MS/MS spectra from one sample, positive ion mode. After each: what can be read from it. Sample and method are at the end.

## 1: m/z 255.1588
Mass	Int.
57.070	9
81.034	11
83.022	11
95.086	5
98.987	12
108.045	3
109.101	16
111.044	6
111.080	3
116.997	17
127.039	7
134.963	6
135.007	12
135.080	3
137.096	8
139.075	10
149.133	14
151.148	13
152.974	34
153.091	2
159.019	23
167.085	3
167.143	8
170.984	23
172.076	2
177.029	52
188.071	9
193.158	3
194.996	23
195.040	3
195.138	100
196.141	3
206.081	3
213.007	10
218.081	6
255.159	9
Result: C14H23O4+; most likely C14H22O4 as [M+H]+. No structure assigned. Some main peaks are unassigned, so the spectrum may be mixed. tR 4.7 min.

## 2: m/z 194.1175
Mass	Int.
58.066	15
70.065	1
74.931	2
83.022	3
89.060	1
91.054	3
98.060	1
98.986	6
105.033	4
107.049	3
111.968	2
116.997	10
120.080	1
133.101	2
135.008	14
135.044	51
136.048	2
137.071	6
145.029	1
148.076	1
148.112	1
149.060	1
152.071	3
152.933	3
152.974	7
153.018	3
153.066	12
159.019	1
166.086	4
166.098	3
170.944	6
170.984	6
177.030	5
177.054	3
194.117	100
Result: Ion formula C11H16NO2+; adduct and structure open. tR 4.7 min.

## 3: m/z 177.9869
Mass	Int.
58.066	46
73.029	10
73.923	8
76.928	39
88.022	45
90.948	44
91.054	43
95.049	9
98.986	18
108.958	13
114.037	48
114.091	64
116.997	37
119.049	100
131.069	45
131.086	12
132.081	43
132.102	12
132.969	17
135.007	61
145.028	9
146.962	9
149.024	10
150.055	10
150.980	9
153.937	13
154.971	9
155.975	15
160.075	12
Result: No formula scored well. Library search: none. tR 4.8 min.

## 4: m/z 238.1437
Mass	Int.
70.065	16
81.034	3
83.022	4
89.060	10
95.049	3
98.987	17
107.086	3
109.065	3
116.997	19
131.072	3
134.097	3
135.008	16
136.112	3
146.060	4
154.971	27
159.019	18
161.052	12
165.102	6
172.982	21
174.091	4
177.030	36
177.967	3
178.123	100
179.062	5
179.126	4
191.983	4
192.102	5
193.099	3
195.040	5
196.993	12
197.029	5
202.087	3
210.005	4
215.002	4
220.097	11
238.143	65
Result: Tentative composition C13H20NO3+. tR 4.7 min.

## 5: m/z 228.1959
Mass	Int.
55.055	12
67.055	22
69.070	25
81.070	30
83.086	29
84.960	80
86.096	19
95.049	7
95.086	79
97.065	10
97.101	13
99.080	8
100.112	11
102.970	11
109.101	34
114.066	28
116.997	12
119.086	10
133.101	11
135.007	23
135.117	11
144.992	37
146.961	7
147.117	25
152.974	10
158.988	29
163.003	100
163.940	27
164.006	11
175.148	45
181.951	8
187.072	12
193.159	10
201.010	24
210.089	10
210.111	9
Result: Ion formula C13H26NO2+; adduct and structure open. tR 4.7 min.

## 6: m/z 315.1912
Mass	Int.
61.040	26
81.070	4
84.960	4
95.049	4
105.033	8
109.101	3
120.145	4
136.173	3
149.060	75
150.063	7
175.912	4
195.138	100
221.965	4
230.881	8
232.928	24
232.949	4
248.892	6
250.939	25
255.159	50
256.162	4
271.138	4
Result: Tentative formulas, best first: C15H27N2O5+, score 0.43. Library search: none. tR 4.7 min.

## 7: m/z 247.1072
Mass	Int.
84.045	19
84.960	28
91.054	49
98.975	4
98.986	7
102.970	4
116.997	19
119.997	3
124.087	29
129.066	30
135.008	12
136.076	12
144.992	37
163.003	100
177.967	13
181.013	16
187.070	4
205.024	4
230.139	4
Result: Ion formula C13H15N2O3+; adduct and structure open. tR 4.7 min.

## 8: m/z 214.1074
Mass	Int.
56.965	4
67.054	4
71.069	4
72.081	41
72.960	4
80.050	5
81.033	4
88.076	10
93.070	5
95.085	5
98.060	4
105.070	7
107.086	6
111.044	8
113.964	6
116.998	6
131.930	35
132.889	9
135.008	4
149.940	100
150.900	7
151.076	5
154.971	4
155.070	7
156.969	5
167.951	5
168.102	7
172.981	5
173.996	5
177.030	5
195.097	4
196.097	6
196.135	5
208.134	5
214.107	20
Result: Tentative composition C10H16NO4+. A better scan would help confirm this. tR 4.7 min.

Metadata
MS platform: Q Exactive
Study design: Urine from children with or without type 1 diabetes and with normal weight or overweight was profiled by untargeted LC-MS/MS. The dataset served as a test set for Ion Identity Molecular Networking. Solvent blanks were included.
Run type: blank
Method: C18 RP-UHPLC, positive mode, Q Exactive
Data set: IIN - Seed Urine Data
